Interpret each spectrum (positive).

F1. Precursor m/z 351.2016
Intense (20-100%) | 116.072 / 123.054 [C6H7N2O+] / 236.139 [C12H18N3O2+] / 237.086 / 351.202 [C17H27N4O4+ precursor]
Moderate (5-20%) | 86.097 [C5H12N+] / 110.071 [C5H8N3+] / 136.077 / 208.148 / 233.039 / 237.143 / 261.159 [C15H21N2O2+] / 315.160 / 327.821
ID: Best ion formula, uncertain: C17H27N4O4+. A better scan would help confirm this. tR 2.4 min.

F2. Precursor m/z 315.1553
Intense (20-100%) | 116.071 [C5H10NO2+] / 182.119 [C10H16NO2+]
Moderate (5-20%) | 86.096 [C5H12N+] / 110.071 / 120.079 / 154.123 [C9H16NO+] / 172.095 / 173.100 / 183.124 / 201.123 [C9H17N2O3+] / 201.160 [C10H21N2O2+] / 213.157 / 219.140 / 231.118
ID: Ion C14H23N2O6+, likely [M+H]+ of C14H22N2O6; structure open. Class: Carboxylic acids and derivatives. tR 2.4 min.

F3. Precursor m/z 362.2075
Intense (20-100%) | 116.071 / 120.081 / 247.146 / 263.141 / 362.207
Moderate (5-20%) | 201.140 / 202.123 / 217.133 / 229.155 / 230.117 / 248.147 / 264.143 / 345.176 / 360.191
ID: Ion formula C19H28N3O4+; adduct and structure open. tR 2.5 min.

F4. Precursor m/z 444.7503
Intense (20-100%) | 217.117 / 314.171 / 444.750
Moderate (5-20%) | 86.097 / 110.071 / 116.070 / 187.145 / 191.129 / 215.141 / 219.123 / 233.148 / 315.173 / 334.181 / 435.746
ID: Small ions: 110.071 C5H8N3+, 86.097 C5H12N+. No confident formula. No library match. tR 2.3 min.

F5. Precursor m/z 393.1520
Intense (20-100%) | 110.070 [C5H8N3+] / 216.088 [C10H10N5O+] / 240.088 [C12H10N5O+] / 245.112 [C8H15N5O4+•] / 300.108 / 393.152 [C16H21N6O6+ precursor]
Moderate (5-20%) | 213.125 [C13H15N3+•] / 217.096 [C12H13N2O2+] / 219.123 / 230.103 [C10H16NO5+] / 266.129 / 279.146 / 314.171 / 391.228
ID: Tentatively COC(=O)NC(C(=O)OC)C(O)Cc1c(C)nc2n(C)c3nc[nH]c3c(=O)n12 (C16H20N6O6, [M+H]+). Class: Carboxylic acids and derivatives. A better scan would help confirm this. tR 2.3 min.
Candidates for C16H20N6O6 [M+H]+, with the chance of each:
- COC(=O)NC(C(=O)OC)C(O)Cc1c(C)nc2n(C)c3nc[nH]c3c(=O)n12, p=0.60
- other, p=0.40

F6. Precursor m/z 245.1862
Intense (20-100%) | 86.096 [C5H12N+] / 245.186 [C12H25N2O3+ precursor]
Moderate (5-20%) | 87.099 / 228.120
Faint (0-5%) | 110.073 / 114.052 / 116.070 [C5H10NO2+] / 120.079 / 129.067 / 132.105 / 133.061 / 182.113 / 200.091 / 228.088
ID: Ion C12H25N2O3+, likely [M+H]+ of C12H24N2O3; structure open. Class: Carboxylic acids and derivatives. A better scan would help confirm this. tR 2.4 min.
Candidates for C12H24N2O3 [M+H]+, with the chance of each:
- Leucylleucine, CC(C)CC(N)C(=O)NC(CC(C)C)C(=O)O, p=0.08
- H-Leu-Ile-OH, CCC(C)C(NC(=O)C(N)CC(C)C)C(=O)O, p=0.06
- other, p=0.86

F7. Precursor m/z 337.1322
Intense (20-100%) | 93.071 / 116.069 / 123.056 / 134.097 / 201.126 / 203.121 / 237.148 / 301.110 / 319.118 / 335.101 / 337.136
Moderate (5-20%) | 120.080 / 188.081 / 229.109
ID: Neutral losses: 2 H2O to 301.110. Small ions: 134.097 C9H12N+, 123.056 C6H7N2O+. No confident formula. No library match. tR 2.3 min.

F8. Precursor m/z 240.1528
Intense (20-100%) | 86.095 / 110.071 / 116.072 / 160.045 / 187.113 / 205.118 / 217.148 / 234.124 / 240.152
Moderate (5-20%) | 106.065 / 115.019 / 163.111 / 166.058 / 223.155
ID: Small ions: 110.071 C5H8N3+, 106.065 C7H8N+. No confident formula. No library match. tR 2.5 min.

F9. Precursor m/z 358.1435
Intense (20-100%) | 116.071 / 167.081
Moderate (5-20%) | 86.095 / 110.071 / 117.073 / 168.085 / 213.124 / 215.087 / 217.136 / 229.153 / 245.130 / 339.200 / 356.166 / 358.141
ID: Small ions: 116.071 C5H10NO2+, 110.071 C5H8N3+. No confident formula. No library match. tR 2.4 min.

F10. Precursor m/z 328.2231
Intense (20-100%) | 86.096 [C5H12N+] / 116.071 [C5H10NO2+] / 213.161 [C11H21N2O2+] / 229.153 / 328.224 [C16H30N3O4+ precursor]
Moderate (5-20%) | 183.151 / 185.163 / 196.136 / 211.140 / 214.164 / 215.138 [C10H19N2O3+] / 311.159 / 311.194 / 326.210
ID: Ion C16H30N3O4+, likely [M+H]+ of C16H29N3O4; structure open. A better scan would help confirm this. tR 2.3 min.

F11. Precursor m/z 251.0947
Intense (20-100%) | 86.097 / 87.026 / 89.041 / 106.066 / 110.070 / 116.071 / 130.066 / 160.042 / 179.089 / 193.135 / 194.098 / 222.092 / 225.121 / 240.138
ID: Neutral losses: C6H10O5 to 89.041. Small ions: 106.066 C7H8N+, 86.097 C5H12N+. No confident formula. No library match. tR 2.5 min.

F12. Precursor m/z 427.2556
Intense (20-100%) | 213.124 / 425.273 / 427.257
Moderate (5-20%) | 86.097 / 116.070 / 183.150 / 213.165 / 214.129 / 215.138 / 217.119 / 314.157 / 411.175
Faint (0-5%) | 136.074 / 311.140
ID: Small ions: 116.070 C5H10NO2+, 86.097 C5H12N+. No confident formula. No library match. tR 2.5 min.

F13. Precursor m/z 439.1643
Intense (20-100%) | 86.097 [C5H12N+] / 160.047 / 174.058 [C7H12NO2S+] / 176.107 [C11H14NO+] / 177.103 / 191.087 / 213.089 [C12H11N3O+•] / 213.124 [C10H17N2O3+] / 215.138 / 307.122 [C14H19N4O2S+] / 324.140 / 326.166 [C16H26N2O3S+•] / 394.178 / 395.172
ID: Ion C19H27N4O6S+, likely [M+H]+ of C19H26N4O6S; structure open. A better scan would help confirm this. tR 2.3 min.

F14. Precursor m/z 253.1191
Intense (20-100%) | 86.097 [C5H12N+] / 225.124 [C11H17N2O3+]
Moderate (5-20%) | 84.081 [C5H10N+] / 87.027 / 110.070 / 116.070 [C5H10NO2+] / 130.087 [C6H12NO2+] / 147.115 / 152.083 [C9H12O2+•] / 160.042 / 197.126 / 226.132 / 231.131 / 236.122
ID: Best ion formula, uncertain: C12H17N2O4+. A better scan would help confirm this. tR 2.5 min.

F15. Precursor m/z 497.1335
Intense (20-100%) | 130.050 [C5H8NO3+] / 148.040 [C8H6NO2+] / 172.061 [C7H10NO4+] / 189.034 / 275.070 / 350.102 [C12H20N3O7S+]
Moderate (5-20%) | 76.021 [C2H6NS+] / 179.049 / 247.075 / 276.072 / 282.092 / 351.105 / 422.101 [C18H20N3O7S+] / 453.143 [C19H25N4O7S+]
ID: Ion C20H25N4O9S+, likely [M+H]+ of C20H24N4O9S; structure open. Class: Carboxylic acids and derivatives. tR 2.5 min.

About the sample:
Sample origin: Mus musculus
MS platform: maXis
Study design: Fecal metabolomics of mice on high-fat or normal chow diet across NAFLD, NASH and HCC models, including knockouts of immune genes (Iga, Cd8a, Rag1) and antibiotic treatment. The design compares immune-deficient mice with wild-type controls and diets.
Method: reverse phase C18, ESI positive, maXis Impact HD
Treatment: high-fat diet
Strain: C57Bl/6
Time: 6 months
Health: NASH, obesity, ABX
Extract: ethanol-water (9:1)
Material: feces
Antibiotics: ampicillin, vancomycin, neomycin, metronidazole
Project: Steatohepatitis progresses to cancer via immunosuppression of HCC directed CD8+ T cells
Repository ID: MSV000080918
